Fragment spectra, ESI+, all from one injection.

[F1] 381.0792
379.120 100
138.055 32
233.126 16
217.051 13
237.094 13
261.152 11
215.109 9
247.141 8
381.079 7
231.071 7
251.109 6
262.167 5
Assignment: Ion formula C15H18NaO10+; adduct and structure open. This scan alone may not settle the call. Some main peaks are unassigned, so the spectrum may be mixed. Retention 0.3 min.

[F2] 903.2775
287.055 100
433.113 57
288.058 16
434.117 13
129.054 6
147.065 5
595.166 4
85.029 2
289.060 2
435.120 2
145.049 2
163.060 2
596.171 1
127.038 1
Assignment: [M+H]+ of C39H50O24; a weak lead is CC1OC(OCC2OC(OC3C(Oc4c(-c5ccc(O)cc5)oc5cc(OC6OC(C)C(O)C(O)C6O)cc(O)c5c4=O)OC(CO)C(O)C3O)C(O)C(O)C2O)C(O)C(O)C1O or something close to it. (p = 0.53). Retention 3.3 min.
Candidates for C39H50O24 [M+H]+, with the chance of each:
  CC1OC(Oc2c(-c3ccc(O)cc3)oc3cc(OC4OC(C)C(O)C(O)C4OC4OC(CO)C(O)C(O)C4OC4OC(CO)C(O)C(O)C4O)cc(O)c3c2=O)C(O)C(O)C1O 0.13
  CC1OC(OCC2OC(OC3C(Oc4c(-c5ccc(O)cc5)oc5cc(OC6OC(C)C(O)C(O)C6O)cc(O)c5c4=O)OC(CO)C(O)C3O)C(O)C(O)C2O)C(O)C(O)C1O 0.08
  CC1OC(OC2C(O)C(C)OC(Oc3cc(O)c4c(=O)c(OC5OC(COC6OC(CO)C(O)C(O)C6O)C(O)C(O)C5O)c(-c5ccc(O)cc5)oc4c3)C2O)C(O)C(O)C1O 0.07
  CC1OC(Oc2cc(O)c3c(=O)c(OC4OC(C)C(OC5OC(CO)C(O)C(O)C5O)C(O)C4O)c(-c4ccc(O)cc4)oc3c2)C(O)C(O)C1OC1OC(CO)C(O)C(O)C1O 0.04
  other 0.68
Peak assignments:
  129.054: C6H9O3+
  147.065: C6H11O4+
  287.055: C15H11O6+
  433.113: C21H21O10+

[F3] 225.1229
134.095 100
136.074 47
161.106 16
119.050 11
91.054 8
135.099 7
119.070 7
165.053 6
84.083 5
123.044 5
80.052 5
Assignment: Tentative composition C11H17N2O3+. (p = 0.63). Retention 1.2 min.
Peak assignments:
  91.054: C7H7+
  119.050: C8H7O+
  119.070: C5H11O3+
  123.044: C7H7O2+
  134.095: C9H12N+ (C2H5NO3 lost)
  136.074: C8H10NO+ (C3H7NO2 lost)
  165.053: C9H9O3+ (C2H8N2 lost)

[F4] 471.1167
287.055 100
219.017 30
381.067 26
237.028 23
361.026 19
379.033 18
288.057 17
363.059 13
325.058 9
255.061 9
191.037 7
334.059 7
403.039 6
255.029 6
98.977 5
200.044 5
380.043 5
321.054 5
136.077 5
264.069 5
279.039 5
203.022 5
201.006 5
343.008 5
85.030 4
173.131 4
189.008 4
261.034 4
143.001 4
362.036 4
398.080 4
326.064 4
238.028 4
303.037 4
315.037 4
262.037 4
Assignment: Likely iron adduct ion: FeC16H31O12+. (p = 0.71). Retention 3.3 min.

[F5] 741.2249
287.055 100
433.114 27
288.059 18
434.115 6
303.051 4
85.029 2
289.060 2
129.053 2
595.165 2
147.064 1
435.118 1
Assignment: [M+H]+ of C33H40O19; a weak lead is CC1OC(Oc2c(-c3ccc(O)cc3)oc3cc(OC4OC(CO)C(O)C(O)C4OC4OC(C)C(O)C(O)C4O)cc(O)c3c2=O)C(O)C(O)C1O or something close to it. (p = 0.53). Retention 3.6 min.
Candidates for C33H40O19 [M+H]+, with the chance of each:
  CC1OC(Oc2cc(O)c3c(=O)c(OC4OC(C)C(O)C(O)C4OC4OC(CO)C(O)C(O)C4O)c(-c4ccc(O)cc4)oc3c2)C(O)C(O)C1O 0.13
  CC1OC(Oc2cc(O)c3c(=O)c(OC4OC(C)C(OC5OC(CO)C(O)C(O)C5O)C(O)C4O)c(-c4ccc(O)cc4)oc3c2)C(O)C(O)C1O 0.13
  Kaempferol-3-Glucoside-2''-Rhamnoside-7-Rhamnoside, CC1OC(Oc2cc(O)c3c(=O)c(OC4OC(CO)C(O)C(O)C4OC4OC(C)C(O)C(O)C4O)c(-c4ccc(O)cc4)oc3c2)C(O)C(O)C1O 0.08
  CC1OC(Oc2c(-c3ccc(O)cc3)oc3cc(OC4OC(CO)C(O)C(O)C4OC4OC(C)C(O)C(O)C4O)cc(O)c3c2=O)C(O)C(O)C1O 0.08
  other 0.58
Peak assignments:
  287.055: C15H11O6+
  433.114: C21H21O10+

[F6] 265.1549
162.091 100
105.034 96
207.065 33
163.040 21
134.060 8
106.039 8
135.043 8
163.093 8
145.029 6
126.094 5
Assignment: Tentative composition C14H21N2O3+. (p = 0.53). Retention 1.3 min.
Candidates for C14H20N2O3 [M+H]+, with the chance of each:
  CC(=O)N(CCO)CCN(C)C(=O)c1ccccc1 0.10
  other 0.90
Peak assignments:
  105.034: C7H5O+
  134.060: C8H8NO+
  135.043: C8H7O2+
  145.029: C9H5O2+
  162.091: C10H12NO+
  163.040: C9H7O3+

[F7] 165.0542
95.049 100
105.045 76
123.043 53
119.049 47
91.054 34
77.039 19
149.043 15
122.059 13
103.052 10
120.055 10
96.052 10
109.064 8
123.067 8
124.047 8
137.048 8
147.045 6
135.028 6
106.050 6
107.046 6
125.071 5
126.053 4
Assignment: Ion formula C9H9O3+; adduct and structure open. This scan alone may not settle the call. (p = 0.98). Retention 0.4 min.
Peak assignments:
  77.039: C6H5+ (C3H4O3 lost)
  91.054: C7H7+ (C2H2O3 lost)
  95.049: C6H7O+ (C3H2O2 lost)
  109.064: C7H9O+ (C2O2 lost)
  119.049: C8H7O+ (CH2O2 lost)
  123.043: C7H7O2+ (C2H2O lost)
  147.045: C9H7O2+ (H2O lost)

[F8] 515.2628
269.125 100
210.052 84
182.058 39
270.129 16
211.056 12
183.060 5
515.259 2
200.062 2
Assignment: Tentative composition C28H36N4NaO4+. (p = 0.53). Retention 1.4 min.

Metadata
Source given for the study: food metagenome
Instrument: maXis
Food category: food_source_complex
Extract: ethanol-water (19:1)
Setting: solid material, frozen
Material: Tempeh_fermented_soybean_product
Method: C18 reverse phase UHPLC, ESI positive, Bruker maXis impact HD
Title: GFOP - Food - Beverage - Data set 1
